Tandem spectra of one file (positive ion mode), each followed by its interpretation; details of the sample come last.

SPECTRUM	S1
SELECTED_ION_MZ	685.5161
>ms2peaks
85.102 : 6 "C6H13+"
89.061 : 48 "C4H9O2+"
99.118 : 5 "C7H15+"
117.094 : 10
127.150 : 7 "C9H19+"
133.087 : 100 "C6H13O3+"
134.092 : 6
141.164 : 6 "C10H21+"
177.112 : 43 "C8H17O4+"
183.212 : 13 "C13H27+"
221.139 : 10 "C10H21O5+"
227.237 : 5 "C15H31O+"
265.169 : 5
271.264 : 5 "C17H35O2+"
325.205 : 9 "C18H29O5+"
362.235 : 9
384.248 : 6
385.179 : 5
503.309 : 7 "C22H47O12+ loss of C13H26"
682.408 : 4
682.451 : 5
683.441 : 4
//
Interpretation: Ion C35H73O12+, likely [M+H]+ of C35H72O12; structure open. Class: Organooxygen compounds. Confidence 0.88. Elutes at 7.4 min.
Candidates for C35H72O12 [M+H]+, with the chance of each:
  CCCCCCCCCCCCCOCCOCCOCCOCCOCCOCCOCCOCCOCCOCCOCCO 42%
  CC(C)CCCCCCCCCCOCCOCCOCCOCCOCCOCCOCCOCCOCCOCCOCCO 5%
  other 53%

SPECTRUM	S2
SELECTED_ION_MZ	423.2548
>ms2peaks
134.985 : 11 "C3H4O4P+"
152.996 : 47 "C3H6O5P+"
162.980 : 33 "C4H4O5P+"
180.991 : 100 "C4H6O6P+"
181.995 : 5
199.002 : 15
237.054 : 5 "C8H14O6P+ loss of C12H26O"
//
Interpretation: Tentatively dibutyl 2-dibutoxyphosphorylbutanedioate, CCCCOC(=O)CC(C(=O)OCCCC)P(=O)(OCCCC)OCCCC (C20H39O7P, [M+H]+). This scan alone may not settle the call. Confidence 0.55. Elutes at 7.5 min.
Candidates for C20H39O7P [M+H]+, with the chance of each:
  dibutyl 2-dibutoxyphosphorylbutanedioate, CCCCOC(=O)CC(C(=O)OCCCC)P(=O)(OCCCC)OCCCC 55%
  other 45%

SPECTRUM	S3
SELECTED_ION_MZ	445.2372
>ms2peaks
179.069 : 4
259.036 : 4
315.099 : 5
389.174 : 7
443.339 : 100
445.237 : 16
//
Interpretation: Best ion formula, uncertain: C20H39NaO7P+. Some main peaks are unassigned, so the spectrum may be mixed. Elutes at 7.5 min.

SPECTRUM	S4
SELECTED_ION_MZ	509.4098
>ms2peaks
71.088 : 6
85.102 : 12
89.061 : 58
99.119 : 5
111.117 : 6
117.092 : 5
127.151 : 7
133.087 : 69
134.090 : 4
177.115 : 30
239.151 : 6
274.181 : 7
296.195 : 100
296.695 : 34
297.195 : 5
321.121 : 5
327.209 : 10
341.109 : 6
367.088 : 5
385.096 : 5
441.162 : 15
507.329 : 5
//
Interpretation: Best ion formula, uncertain: C27H57O8+. This scan alone may not settle the call. Some main peaks are unassigned, so the spectrum may be mixed. Elutes at 7.5 min.

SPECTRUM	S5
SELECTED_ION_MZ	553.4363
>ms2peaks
71.088 : 5
85.103 : 18 "C6H13+"
87.046 : 7
89.061 : 75 "C4H9O2+"
99.117 : 6 "C7H15+"
113.134 : 9 "C8H17+"
117.091 : 5 "C6H13O2+"
127.150 : 7
131.071 : 5 "C6H11O3+"
133.087 : 100 "C6H13O3+"
134.093 : 5
141.163 : 5 "C10H21+"
177.114 : 49 "C8H17O4+"
183.212 : 11 "C13H27+"
296.198 : 6
318.207 : 5
327.205 : 7 "C14H31O8+"
340.223 : 57
340.724 : 26
341.223 : 11
371.230 : 5 "C16H35O9+ loss of C13H26"
551.351 : 5
//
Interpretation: Ion C29H61O9+, likely [M+H]+ of C29H60O9; structure open. Class: Organooxygen compounds. This scan alone may not settle the call. Confidence 0.88. Elutes at 7.5 min.
Candidates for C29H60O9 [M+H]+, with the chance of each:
  CCCCCCCCCCCCCOCCOCCOCCOCCOCCOCCOCCOCCO 19%
  other 81%

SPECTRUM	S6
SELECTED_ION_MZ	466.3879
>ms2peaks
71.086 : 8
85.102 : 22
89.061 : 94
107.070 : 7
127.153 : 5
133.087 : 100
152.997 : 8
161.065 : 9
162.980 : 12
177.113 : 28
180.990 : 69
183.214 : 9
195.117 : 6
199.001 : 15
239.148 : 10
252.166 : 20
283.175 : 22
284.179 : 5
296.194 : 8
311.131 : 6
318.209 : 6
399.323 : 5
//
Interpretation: Low-mass fragments fit 107.070 C4H11O3+, 89.061 C4H9O2+, 85.102 C6H13+, 71.086 C5H11+. Elutes at 7.5 min.

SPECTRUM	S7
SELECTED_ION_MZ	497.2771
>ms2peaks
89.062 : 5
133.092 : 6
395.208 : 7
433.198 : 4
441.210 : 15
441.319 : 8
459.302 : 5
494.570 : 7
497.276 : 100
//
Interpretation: Best ion formula, uncertain: C24H42NaO9+. This scan alone may not settle the call. Elutes at 7.7 min.

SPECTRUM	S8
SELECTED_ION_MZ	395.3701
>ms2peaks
81.071 : 11 "C6H9+"
95.086 : 15 "C7H11+"
105.070 : 19 "C8H9+"
107.085 : 19 "C8H11+"
109.102 : 13 "C8H13+"
119.083 : 11
123.118 : 19 "C9H15+"
131.087 : 24 "C10H11+"
133.101 : 33 "C10H13+"
135.118 : 16 "C10H15+"
143.087 : 11 "C11H11+"
145.102 : 100 "C11H13+"
147.118 : 51 "C11H15+"
149.132 : 13 "C11H17+"
157.102 : 23 "C12H13+"
159.118 : 70 "C12H15+"
161.133 : 25 "C12H17+"
171.118 : 10 "C13H15+"
173.134 : 28 "C13H17+"
199.149 : 18 "C15H19+ loss of C14H28"
213.164 : 14 "C16H21+ loss of C13H26"
395.372 : 65 "C29H47+ (precursor)"
//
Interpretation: Ion C29H47+, likely [M+H-2H2O]+ of C29H50O2; structure open. Class: Steroids and steroid derivatives. Confidence 0.89. Elutes at 7.8 min.

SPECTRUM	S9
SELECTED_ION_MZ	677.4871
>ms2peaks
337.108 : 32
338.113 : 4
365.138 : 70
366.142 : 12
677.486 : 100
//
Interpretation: Best ion formula, uncertain: C34H70NaO11+. Another ion of the same compound would help confirm this. Elutes at 7.9 min.

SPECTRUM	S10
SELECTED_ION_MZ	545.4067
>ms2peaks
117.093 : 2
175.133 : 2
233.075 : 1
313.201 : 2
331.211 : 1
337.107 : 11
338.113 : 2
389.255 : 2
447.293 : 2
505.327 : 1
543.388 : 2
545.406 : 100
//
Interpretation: Best ion formula, uncertain: C28H58NaO8+. Another ion of the same compound would help confirm this. Elutes at 7.9 min.

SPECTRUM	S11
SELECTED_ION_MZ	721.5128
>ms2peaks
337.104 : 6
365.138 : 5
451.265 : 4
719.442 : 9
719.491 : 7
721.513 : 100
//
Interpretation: Best ion formula, uncertain: C36H74NaO12+. Another ion of the same compound would help confirm this. Elutes at 7.9 min.

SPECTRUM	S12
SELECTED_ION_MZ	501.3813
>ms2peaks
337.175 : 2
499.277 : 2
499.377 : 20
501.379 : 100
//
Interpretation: Best ion formula, uncertain: C26H54NaO7+. Another ion of the same compound would help confirm this. Elutes at 8.0 min.

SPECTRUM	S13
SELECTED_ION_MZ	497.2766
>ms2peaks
133.085 : 17
261.115 : 8
329.089 : 9 "C12H17N4O5S+ loss of C12H24"
365.195 : 35
366.198 : 10
385.147 : 13
439.196 : 10
441.213 : 47 "C20H33N4O5S+ loss of C4H8"
442.217 : 8
494.564 : 10
495.265 : 39
495.346 : 7
497.279 : 100 "C24H41N4O5S+ (precursor)"
//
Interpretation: Ion C24H41N4O5S+, likely [M+H]+ of C24H40N4O5S; structure open. This scan alone may not settle the call. Confidence 0.74. Elutes at 8.1 min.
Candidates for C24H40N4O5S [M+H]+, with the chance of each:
  Cc1c(C)c(S(=O)(=O)NC(N)=NCCCC(N)C(=O)OC(C)(C)C)c(C)c2c1OC(C)(C)CC2 35%
  Cc1c(C)c(S(=O)(=O)NC(N)=NCCCCNC(=O)OC(C)(C)C)c(C)c2c1OC(C)(C)CC2 4%
  other 61%

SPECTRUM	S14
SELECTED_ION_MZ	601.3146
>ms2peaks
177.029 : 3 "C4H11NaO4P+"
179.068 : 13 "C8H12NaO3+"
259.035 : 14
315.098 : 38
316.101 : 5
371.124 : 2 "C15H25NaO7P+"
427.186 : 2 "C19H33NaO7P+ loss of C9H18O3"
443.183 : 4 "C19H33NaO8P+ loss of C9H18O2"
445.197 : 2
471.177 : 9 "C20H33NaO9P+ loss of C8H18O"
472.182 : 2
499.246 : 12
500.249 : 3
501.261 : 4
527.241 : 15 "C24H41NaO9P+ loss of C4H10O"
528.247 : 4
545.252 : 16 "C24H43NaO10P+ loss of C4H8"
546.255 : 5
601.315 : 100 "C28H51NaO10P+ (precursor)"
//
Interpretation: Ion C28H51NaO10P+, likely [M+Na]+ of C28H51O10P; structure open. This scan alone may not settle the call. Confidence 0.78. Elutes at 8.2 min.

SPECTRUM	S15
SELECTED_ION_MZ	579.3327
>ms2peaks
152.995 : 6 "C3H6O5P+"
162.979 : 8 "C4H4O5P+"
180.990 : 41 "C4H6O6P+"
199.001 : 9
216.989 : 8 "C7H6O6P+"
219.005 : 7 "C7H8O6P+"
235.001 : 33
237.053 : 8
244.985 : 18 "C8H6O7P+"
262.996 : 100
264.000 : 9
319.059 : 13
375.124 : 5
393.133 : 5 "C16H26O9P+ loss of C12H26O"
449.194 : 7 "C20H34O9P+ loss of C8H18O"
//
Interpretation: Ion C28H52O10P+, likely [M+H]+ of C28H51O10P; structure open. This scan alone may not settle the call. Confidence 0.78. Elutes at 8.2 min.
Candidates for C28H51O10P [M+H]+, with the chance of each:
  CCCCOC(=O)CC(C(=O)OCCCC)P(=O)(OCCCC)C(CC(=O)OCCCC)C(=O)OCCCC (in silico) 13%
  other 87%

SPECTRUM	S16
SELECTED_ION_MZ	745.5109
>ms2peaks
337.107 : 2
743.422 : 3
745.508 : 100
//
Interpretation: Composition C38H74NaO12+; not identified further. Another ion of the same compound would help confirm this. Elutes at 8.4 min.

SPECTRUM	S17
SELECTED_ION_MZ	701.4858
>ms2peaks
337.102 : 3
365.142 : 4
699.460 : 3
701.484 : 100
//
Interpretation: Best ion formula, uncertain: C36H70NaO11+. This scan alone may not settle the call. Elutes at 8.5 min.

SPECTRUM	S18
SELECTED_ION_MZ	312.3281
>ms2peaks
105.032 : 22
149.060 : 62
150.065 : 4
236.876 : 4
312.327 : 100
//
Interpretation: Best ion formula, uncertain: C20H42NO+. This scan alone may not settle the call. Elutes at 8.9 min.

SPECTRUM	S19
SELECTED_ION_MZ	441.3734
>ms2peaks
95.085 : 3 "C7H11+"
121.102 : 3 "C9H13+"
123.116 : 2 "C9H15+"
135.116 : 4 "C10H15+"
137.131 : 4 "C10H17+"
149.097 : 5 "C10H13O+"
149.133 : 2 "C11H17+"
175.147 : 3 "C13H19+"
177.163 : 4 "C13H21+"
189.162 : 3 "C14H21+"
191.180 : 3 "C14H23+"
205.197 : 3 "C15H25+"
233.191 : 3 "C16H25O+"
235.165 : 4
243.208 : 3
287.238 : 11 "C20H31O+ loss of C10H18O"
288.238 : 2
423.367 : 4 "C30H47O+ loss of H2O"
424.366 : 3
438.504 : 8
439.512 : 3
441.374 : 100 "C30H49O2+ (precursor)"
//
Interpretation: [M+H]+ of C30H48O2; probably 11-oxo-alpha-amyrin, CC1CCC2(C)CCC3(C)C(=CC(=O)C4C5(C)CCC(O)C(C)(C)C5CCC43C)C2C1C or a near isomer. Class: Prenol lipids. Confidence 0.80. Elutes at 8.9 min.
Candidates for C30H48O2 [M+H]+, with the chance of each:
  11-oxo-alpha-amyrin, CC1CCC2(C)CCC3(C)C(=CC(=O)C4C5(C)CCC(O)C(C)(C)C5CCC43C)C2C1C 21%
  11-oxo-beta-amyrin, CC1(C)CCC2(C)CCC3(C)C(=CC(=O)C4C5(C)CCC(O)C(C)(C)C5CCC43C)C2C1 15%
  other 64%

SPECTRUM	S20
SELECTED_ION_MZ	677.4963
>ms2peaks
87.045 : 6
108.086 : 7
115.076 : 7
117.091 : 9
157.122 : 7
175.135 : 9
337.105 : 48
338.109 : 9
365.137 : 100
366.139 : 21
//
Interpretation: Candidate ion formulas, none certain: C38H70NaO8+ 0.12. Low-mass fragments fit 87.045 C4H7O2+. Elutes at 9.0 min.

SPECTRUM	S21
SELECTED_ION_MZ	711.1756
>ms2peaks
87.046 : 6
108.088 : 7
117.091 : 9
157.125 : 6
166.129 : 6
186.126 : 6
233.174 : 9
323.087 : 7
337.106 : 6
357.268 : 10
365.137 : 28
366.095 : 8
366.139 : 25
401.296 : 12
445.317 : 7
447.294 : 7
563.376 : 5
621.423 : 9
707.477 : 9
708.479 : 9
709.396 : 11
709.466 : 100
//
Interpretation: Low-mass fragments fit 87.046 C4H7O2+. Elutes at 9.1 min.

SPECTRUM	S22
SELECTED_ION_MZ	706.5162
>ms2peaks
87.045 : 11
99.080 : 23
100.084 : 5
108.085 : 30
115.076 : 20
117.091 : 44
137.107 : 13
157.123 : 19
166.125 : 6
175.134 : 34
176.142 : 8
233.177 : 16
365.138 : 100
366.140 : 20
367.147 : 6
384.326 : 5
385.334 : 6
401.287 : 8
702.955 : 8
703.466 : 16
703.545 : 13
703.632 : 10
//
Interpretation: Best ion formula, uncertain: C41H73NO6P+. Another ion of the same compound would help confirm this. Elutes at 9.2 min.

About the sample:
Organism: Homo sapiens
MS platform: maXis
Preparation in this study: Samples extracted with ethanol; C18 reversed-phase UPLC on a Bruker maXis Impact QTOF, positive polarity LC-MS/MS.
Run details: material: skin swab; clinical group: healthy late preterm infant; method: C18 RP-UPLC maXis Impact positive mode
Keywords: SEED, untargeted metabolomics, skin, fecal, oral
